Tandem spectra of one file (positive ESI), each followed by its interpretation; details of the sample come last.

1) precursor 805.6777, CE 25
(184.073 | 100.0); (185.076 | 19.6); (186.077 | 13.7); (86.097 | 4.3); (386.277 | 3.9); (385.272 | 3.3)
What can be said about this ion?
Best ion formula, uncertain: C45H94N2O7P+. The spectrum may be mixed. Retention time: 733 s.
Assigned peaks: 86.097 = C5H12N+; 184.073 = C5H15NO4P+

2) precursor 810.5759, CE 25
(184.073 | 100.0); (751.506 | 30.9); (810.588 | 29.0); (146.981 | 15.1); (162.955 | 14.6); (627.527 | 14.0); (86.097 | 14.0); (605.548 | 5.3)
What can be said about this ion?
Likely the lipid PC O-36:2 (C44H86NO7P, [M+K]+). Another ion of the same compound would help confirm this. The spectrum may be mixed. Retention time: 735 s.
Assigned peaks: 86.097 = C5H12N+; 162.955 = C2H5KO4P+; 751.506 = C41H77KO7P+ (loss of C3H9N)

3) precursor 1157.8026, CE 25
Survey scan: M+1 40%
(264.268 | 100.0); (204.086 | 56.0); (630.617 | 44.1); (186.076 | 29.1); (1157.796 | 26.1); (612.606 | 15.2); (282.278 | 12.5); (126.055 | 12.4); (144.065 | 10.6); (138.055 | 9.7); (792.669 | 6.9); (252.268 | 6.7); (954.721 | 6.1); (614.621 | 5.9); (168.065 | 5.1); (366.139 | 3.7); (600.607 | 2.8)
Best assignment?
Best ion formula, uncertain: C62H113N2O17+. Another ion of the same compound would help confirm this. Retention time: 735 s.
Assigned peaks: 126.055 = C6H8NO2+; 138.055 = C7H8NO2+; 144.065 = C6H10NO3+; 168.065 = C8H10NO3+; 186.076 = C8H12NO4+; 204.086 = C8H14NO5+; 252.268 = C17H34N+; 264.268 = C18H34N+; 282.278 = C18H36NO+; 1157.796 = precursor

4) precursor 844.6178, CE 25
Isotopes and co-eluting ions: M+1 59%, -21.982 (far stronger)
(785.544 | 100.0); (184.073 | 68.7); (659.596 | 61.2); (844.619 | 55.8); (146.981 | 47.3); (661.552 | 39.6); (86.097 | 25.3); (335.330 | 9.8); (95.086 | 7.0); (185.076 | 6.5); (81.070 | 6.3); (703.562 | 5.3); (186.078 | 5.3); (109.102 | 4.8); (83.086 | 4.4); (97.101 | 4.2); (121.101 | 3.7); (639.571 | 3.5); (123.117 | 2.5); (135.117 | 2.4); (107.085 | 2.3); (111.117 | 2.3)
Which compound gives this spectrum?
C48H88NNaO7P+; most likely C48H88NO7P as [M+Na]+. No structure assigned. Retention time: 736 s.
Assigned peaks: 81.070 = C6H9+; 83.086 = C6H11+; 86.097 = C5H12N+; 95.086 = C7H11+; 97.101 = C7H13+; 109.102 = C8H13+; 146.981 = C2H5NaO4P+; 335.330 = C23H43O+; 785.544 = C45H79NaO7P+ (loss of C3H9N); 844.619 = precursor

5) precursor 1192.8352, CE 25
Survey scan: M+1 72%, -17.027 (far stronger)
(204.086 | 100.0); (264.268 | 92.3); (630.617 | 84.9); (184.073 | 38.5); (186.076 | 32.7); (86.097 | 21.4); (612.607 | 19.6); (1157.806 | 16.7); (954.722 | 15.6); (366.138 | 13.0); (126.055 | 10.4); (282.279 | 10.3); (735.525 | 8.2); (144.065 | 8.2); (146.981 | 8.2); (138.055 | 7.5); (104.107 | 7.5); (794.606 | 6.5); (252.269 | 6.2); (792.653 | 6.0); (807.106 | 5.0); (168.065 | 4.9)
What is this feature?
Fragments with one fitting formula: 144.065 C6H10NO3+, 138.055 C7H8NO2+, 126.055 C6H8NO2+, 104.107 C5H14NO+, 86.097 C5H12N+. No formula scored well. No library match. Retention time: 736 s.

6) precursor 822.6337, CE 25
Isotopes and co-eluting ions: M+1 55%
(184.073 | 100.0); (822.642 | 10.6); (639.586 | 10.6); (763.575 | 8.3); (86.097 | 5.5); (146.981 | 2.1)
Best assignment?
A weak lead: PC O-40:5, C48H88NO7P, [M+H]+. Retention time: 736 s.
Assigned peaks: 86.097 = C5H12N+; 184.073 = C5H15NO4P+; 822.642 = precursor

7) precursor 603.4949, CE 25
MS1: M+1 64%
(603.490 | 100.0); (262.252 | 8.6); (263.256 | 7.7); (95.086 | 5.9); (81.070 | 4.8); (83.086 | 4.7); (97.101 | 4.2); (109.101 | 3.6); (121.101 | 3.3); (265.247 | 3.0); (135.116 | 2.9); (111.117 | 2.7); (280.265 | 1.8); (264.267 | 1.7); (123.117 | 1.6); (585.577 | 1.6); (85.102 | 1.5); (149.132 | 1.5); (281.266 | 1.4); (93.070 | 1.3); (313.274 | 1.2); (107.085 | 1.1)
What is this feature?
Fragments with one fitting formula: 149.132 C11H17+, 135.116 C10H15+, 123.117 C9H15+, 121.101 C9H13+, 111.117 C8H15+, 109.101 C8H13+, 97.101 C7H13+, 95.086 C7H11+, 93.070 C7H9+, 85.102 C6H13+, 83.086 C6H11+, 81.070 C6H9+. No formula scored well. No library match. Retention time: 737 s.

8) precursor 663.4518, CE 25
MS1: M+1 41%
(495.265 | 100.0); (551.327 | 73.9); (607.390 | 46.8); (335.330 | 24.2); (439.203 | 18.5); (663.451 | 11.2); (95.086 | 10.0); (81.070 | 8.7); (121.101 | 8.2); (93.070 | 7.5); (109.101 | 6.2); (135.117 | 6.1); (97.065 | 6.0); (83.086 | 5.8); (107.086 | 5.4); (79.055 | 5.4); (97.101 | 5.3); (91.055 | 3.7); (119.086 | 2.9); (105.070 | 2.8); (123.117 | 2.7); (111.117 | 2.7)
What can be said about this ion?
[M+H]+ of C42H63O4P; probably Tris(2,4-di-tert-butylphenyl)phosphate, CC(C)(C)c1ccc(OP(=O)(Oc2ccc(C(C)(C)C)cc2C(C)(C)C)Oc2ccc(C(C)(C)C)cc2C(C)(C)C)c(C(C)(C)C)c1 or a near isomer. Retention time: 737 s.
Structure candidates for C42H63O4P [M+H]+, most likely first: Tris(2,4-di-tert-butylphenyl)phosphate, CC(C)(C)c1ccc(OP(=O)(Oc2ccc(C(C)(C)C)cc2C(C)(C)C)Oc2ccc(C(C)(C)C)cc2C(C)(C)C)c(C(C)(C)C)c1 (0.48); tris(3,5-ditert-butylphenyl) phosphate, CC(C)(C)c1cc(OP(=O)(Oc2cc(C(C)(C)C)cc(C(C)(C)C)c2)Oc2cc(C(C)(C)C)cc(C(C)(C)C)c2)cc(C(C)(C)C)c1 (0.04); none of these (0.48)
Assigned peaks: 79.055 = C6H7+; 81.070 = C6H9+; 83.086 = C6H11+; 93.070 = C7H9+; 95.086 = C7H11+; 97.065 = C6H9O+; 97.101 = C7H13+; 107.086 = C8H11+; 109.101 = C8H13+; 121.101 = C9H13+; 135.117 = C10H15+; 335.330 = C23H43O+; 439.203 = C26H32O4P+; 495.265 = C30H40O4P+ (loss of C12H24); 551.327 = C34H48O4P+ (loss of C8H16); 607.390 = C38H56O4P+ (loss of C4H8); 663.451 = precursor

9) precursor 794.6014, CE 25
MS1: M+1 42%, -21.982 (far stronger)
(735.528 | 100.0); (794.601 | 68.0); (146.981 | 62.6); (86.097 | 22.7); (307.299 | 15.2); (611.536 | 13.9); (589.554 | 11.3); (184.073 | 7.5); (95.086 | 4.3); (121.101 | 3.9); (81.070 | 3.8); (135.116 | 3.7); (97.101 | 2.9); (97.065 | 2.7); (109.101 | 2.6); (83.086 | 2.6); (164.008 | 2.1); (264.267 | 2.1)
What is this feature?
A weak lead: PC O-36:2, C44H86NO7P, [M+Na]+. Retention time: 738 s.
Assigned peaks: 86.097 = C5H12N+; 95.086 = C7H11+; 146.981 = C2H5NaO4P+; 307.299 = C21H39O+; 735.528 = C41H77NaO7P+ (loss of C3H9N); 794.601 = precursor

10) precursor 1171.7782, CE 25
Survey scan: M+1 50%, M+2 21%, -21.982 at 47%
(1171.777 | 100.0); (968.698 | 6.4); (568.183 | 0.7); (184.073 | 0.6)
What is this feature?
[M+Na]+ of C60H112N2O18; a weak lead is CCCCCCCCCCCCCC=CC(O)C(COC1OC(CO)C(OC2OC(CO)C(O)C(OC3OC(CO)C(O)C(O)C3NC(C)=O)C2O)C(O)C1O)NC(=O)CCCCCCCCCCCCCCCCCCCCC or something close to it. Another ion of the same compound would help confirm this. Retention time: 738 s.
Assigned peaks: 184.073 = C10H11NNaO+; 1171.777 = precursor

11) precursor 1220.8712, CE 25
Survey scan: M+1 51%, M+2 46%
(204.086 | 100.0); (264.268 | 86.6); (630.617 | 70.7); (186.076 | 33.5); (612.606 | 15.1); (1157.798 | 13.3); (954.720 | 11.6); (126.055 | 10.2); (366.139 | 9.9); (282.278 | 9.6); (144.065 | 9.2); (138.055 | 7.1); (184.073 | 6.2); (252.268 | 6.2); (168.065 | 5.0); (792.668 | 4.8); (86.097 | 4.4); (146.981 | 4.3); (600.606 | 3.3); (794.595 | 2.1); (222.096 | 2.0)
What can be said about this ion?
[M+NH4]+ of C64H118N2O18; a weak lead is CCCCCCCCC=CCCCCCCCCCCCCCCCC(=O)NC(COC1OC(CO)C(OC2OC(CO)C(O)C(OC3OC(CO)C(O)C(O)C3NC(C)=O)C2O)C(O)C1O)C(O)C=CCCCCCCCCCCCCC or something close to it. Retention time: 738 s.
Assigned peaks: 86.097 = C5H12N+; 126.055 = C6H8NO2+; 138.055 = C7H8NO2+; 144.065 = C6H10NO3+; 168.065 = C8H10NO3+; 186.076 = C8H12NO4+; 204.086 = C8H14NO5+; 252.268 = C17H34N+; 264.268 = C18H34N+; 282.278 = C18H36NO+; 366.139 = C14H24NO10+; 792.668 = C43H90N3O9+; 954.720 = C49H100N3O14+

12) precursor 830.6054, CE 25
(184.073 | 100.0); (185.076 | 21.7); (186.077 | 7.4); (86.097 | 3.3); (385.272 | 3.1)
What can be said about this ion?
Best ion formula, uncertain: C49H85NO7P+. The spectrum may be mixed. Retention time: 739 s.
Assigned peaks: 184.073 = C5H15NO4P+

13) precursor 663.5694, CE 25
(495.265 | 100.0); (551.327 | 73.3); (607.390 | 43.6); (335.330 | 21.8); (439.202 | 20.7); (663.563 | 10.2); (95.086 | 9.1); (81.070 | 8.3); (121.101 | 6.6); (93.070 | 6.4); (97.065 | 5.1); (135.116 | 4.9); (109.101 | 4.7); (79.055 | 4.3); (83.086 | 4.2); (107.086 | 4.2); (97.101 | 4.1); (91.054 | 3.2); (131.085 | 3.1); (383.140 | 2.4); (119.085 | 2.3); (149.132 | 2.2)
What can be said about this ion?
Fragments with one fitting formula: 121.101 C9H13+, 97.065 C6H9O+, 95.086 C7H11+, 93.070 C7H9+, 81.070 C6H9+. No formula scored well. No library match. The spectrum may be mixed. Retention time: 740 s.

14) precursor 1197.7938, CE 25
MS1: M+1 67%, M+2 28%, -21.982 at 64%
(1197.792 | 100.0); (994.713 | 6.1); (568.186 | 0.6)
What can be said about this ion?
[M+Na]+ of C62H114N2O18; a weak lead is CCCCCCCCC=CCCCCCCCCCCCCCC(=O)NC(COC1OC(CO)C(OC2OC(CO)C(O)C(OC3OC(CO)C(O)C(O)C3NC(C)=O)C2O)C(O)C1O)C(O)C=CCCCCCCCCCCCCC or something close to it. Retention time: 740 s.

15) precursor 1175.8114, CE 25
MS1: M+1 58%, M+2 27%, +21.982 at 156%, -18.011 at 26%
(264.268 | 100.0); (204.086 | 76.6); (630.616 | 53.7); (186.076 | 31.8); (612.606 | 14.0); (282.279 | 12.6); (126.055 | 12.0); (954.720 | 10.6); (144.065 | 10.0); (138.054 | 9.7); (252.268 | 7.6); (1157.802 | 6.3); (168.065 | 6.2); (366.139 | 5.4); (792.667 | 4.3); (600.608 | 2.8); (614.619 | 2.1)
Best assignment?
[M+H]+ of C62H114N2O18; a weak lead is GA2 d18:1/24:1, CCCCCCCCC=CCCCCCCCCCCCCCC(=O)NC(COC1OC(CO)C(OC2OC(CO)C(OC3OC(CO)C(O)C(O)C3NC(C)=O)C(O)C2O)C(O)C1O)C(O)C=CCCCCCCCCCCCCC or something close to it. Retention time: 740 s.
Structure candidates for C62H114N2O18 [M+H]+, most likely first: GA2 d18:1/24:1, CCCCCCCCC=CCCCCCCCCCCCCCC(=O)NC(COC1OC(CO)C(OC2OC(CO)C(OC3OC(CO)C(O)C(O)C3NC(C)=O)C(O)C2O)C(O)C1O)C(O)C=CCCCCCCCCCCCCC (0.11); CCCCCCCCC=CCCCCCCCCCCCCCC(=O)NC(COC1OC(CO)C(OC2OC(CO)C(O)C(OC3OC(CO)C(O)C(O)C3NC(C)=O)C2O)C(O)C1O)C(O)C=CCCCCCCCCCCCCC (0.09); none of these (0.80)
Assigned peaks: 126.055 = C6H8NO2+; 138.054 = C7H8NO2+; 144.065 = C6H10NO3+; 168.065 = C8H10NO3+; 186.076 = C8H12NO4+; 204.086 = C8H14NO5+; 252.268 = C17H34N+; 264.268 = C18H34N+; 282.279 = C18H36NO+; 366.139 = C14H24NO10+; 1157.802 = C62H113N2O17+ (loss of H2O)

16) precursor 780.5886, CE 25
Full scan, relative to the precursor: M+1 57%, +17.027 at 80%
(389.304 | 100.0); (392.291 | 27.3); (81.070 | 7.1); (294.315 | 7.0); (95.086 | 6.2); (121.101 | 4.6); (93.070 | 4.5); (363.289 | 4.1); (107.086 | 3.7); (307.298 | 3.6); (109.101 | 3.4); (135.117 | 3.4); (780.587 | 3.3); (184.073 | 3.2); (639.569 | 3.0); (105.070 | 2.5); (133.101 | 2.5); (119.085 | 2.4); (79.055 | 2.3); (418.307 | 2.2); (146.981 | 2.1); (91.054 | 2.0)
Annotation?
The ion is C45H83NO7P+. Retention time: 740 s.

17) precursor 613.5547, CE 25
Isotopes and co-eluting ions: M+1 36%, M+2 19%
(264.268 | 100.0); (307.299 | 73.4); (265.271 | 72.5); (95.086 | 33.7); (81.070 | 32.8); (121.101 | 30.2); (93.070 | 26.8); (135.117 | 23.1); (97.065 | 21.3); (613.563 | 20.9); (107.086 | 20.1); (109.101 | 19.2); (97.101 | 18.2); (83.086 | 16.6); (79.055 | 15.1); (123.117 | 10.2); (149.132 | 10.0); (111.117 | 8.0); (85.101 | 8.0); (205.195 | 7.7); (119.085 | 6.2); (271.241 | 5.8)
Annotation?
Fragments with one fitting formula: 149.132 C11H17+, 135.117 C10H15+, 123.117 C9H15+, 121.101 C9H13+, 119.085 C9H11+, 111.117 C8H15+, 109.101 C8H13+, 107.086 C8H11+, 97.101 C7H13+, 97.065 C6H9O+, 95.086 C7H11+, 93.070 C7H9+, 85.101 C6H13+, 83.086 C6H11+, 81.070 C6H9+, 79.055 C6H7+. No formula scored well. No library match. Retention time: 740 s.

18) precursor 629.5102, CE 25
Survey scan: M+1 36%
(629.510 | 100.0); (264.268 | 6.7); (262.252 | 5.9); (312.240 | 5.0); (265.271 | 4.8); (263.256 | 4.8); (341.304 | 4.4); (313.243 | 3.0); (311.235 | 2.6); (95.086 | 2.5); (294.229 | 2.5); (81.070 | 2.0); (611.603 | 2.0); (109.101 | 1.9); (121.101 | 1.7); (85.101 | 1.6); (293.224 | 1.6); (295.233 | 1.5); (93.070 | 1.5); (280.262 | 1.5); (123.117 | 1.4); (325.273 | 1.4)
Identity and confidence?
Fragments with one fitting formula: 123.117 C9H15+, 121.101 C9H13+, 109.101 C8H13+, 95.086 C7H11+, 93.070 C7H9+, 85.101 C6H13+, 81.070 C6H9+. No formula scored well. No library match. Retention time: 740 s.

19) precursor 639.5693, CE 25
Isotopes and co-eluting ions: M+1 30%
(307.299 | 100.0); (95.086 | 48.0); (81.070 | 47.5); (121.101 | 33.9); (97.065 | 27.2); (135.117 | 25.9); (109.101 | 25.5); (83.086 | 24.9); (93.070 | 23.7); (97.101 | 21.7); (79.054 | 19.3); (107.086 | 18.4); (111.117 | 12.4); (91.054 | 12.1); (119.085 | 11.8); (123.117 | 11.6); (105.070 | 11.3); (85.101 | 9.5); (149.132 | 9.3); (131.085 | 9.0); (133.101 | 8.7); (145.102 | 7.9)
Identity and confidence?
Best ion formula, uncertain: C43H75O3+. Retention time: 740 s.
Assigned peaks: 79.054 = C6H7+; 81.070 = C6H9+; 83.086 = C6H11+; 85.101 = C6H13+; 91.054 = C7H7+; 93.070 = C7H9+; 95.086 = C7H11+; 97.065 = C6H9O+; 97.101 = C7H13+; 105.070 = C8H9+; 107.086 = C8H11+; 109.101 = C8H13+; 111.117 = C8H15+; 119.085 = C9H11+; 121.101 = C9H13+; 123.117 = C9H15+; 131.085 = C10H11+; 133.101 = C10H13+; 135.117 = C10H15+; 145.102 = C11H13+; 149.132 = C11H17+; 307.299 = C21H39O+

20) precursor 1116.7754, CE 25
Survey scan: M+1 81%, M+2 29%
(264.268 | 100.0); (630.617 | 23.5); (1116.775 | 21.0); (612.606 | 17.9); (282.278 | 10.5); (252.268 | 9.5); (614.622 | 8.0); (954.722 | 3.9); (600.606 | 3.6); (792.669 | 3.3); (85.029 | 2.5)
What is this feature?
[M+H-H2O]+ of C60H111NO18; a weak lead is iGb3Cer d18:1/24:1, CCCCCCCCC=CCCCCCCCCCCCCCC(=O)NC(COC1OC(CO)C(OC2OC(CO)C(O)C(OC3OC(CO)C(O)C(O)C3O)C2O)C(O)C1O)C(O)C=CCCCCCCCCCCCCC or something close to it. Retention time: 741 s.
Assigned peaks: 252.268 = C17H34N+; 264.268 = C18H34N+; 282.278 = C18H36NO+; 614.622 = C42H80NO+; 630.617 = C42H80NO2+; 1116.775 = precursor

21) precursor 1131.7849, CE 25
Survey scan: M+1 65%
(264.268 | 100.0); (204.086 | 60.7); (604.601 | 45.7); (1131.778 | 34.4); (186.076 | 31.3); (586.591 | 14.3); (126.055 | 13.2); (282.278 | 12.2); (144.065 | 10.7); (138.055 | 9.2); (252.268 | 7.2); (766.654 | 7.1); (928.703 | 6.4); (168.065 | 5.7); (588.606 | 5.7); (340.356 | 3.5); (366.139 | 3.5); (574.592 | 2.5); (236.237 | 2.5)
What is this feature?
Best ion formula, uncertain: C60H111N2O17+. Another ion of the same compound would help confirm this. Retention time: 741 s.
Assigned peaks: 126.055 = C6H8NO2+; 138.055 = C7H8NO2+; 144.065 = C6H10NO3+; 168.065 = C8H10NO3+; 186.076 = C8H12NO4+; 204.086 = C8H14NO5+; 252.268 = C17H34N+; 264.268 = C18H34N+; 282.278 = C18H36NO+; 766.654 = C46H88NO7+; 1131.778 = precursor

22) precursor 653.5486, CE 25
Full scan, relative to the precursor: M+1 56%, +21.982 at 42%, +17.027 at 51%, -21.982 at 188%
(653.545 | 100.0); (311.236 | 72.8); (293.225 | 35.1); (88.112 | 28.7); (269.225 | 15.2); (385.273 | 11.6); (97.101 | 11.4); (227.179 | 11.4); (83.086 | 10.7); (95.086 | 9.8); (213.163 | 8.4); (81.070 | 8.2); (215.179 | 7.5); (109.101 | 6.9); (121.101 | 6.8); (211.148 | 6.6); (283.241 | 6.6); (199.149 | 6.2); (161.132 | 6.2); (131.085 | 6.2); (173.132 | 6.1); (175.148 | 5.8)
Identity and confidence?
Fragments with one fitting formula: 173.132 C13H17+, 161.132 C12H17+, 131.085 C10H11+, 121.101 C9H13+, 109.101 C8H13+, 97.101 C7H13+, 95.086 C7H11+, 88.112 C5H14N+, 83.086 C6H11+. No formula scored well. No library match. Retention time: 742 s.

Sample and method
Sample origin: Homo sapiens
MS platform: ABI Sciex 6600 TripleTOF
Genotype: circLARP2 knockout
Strain: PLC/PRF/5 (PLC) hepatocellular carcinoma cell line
Material: Cultured cells
Sample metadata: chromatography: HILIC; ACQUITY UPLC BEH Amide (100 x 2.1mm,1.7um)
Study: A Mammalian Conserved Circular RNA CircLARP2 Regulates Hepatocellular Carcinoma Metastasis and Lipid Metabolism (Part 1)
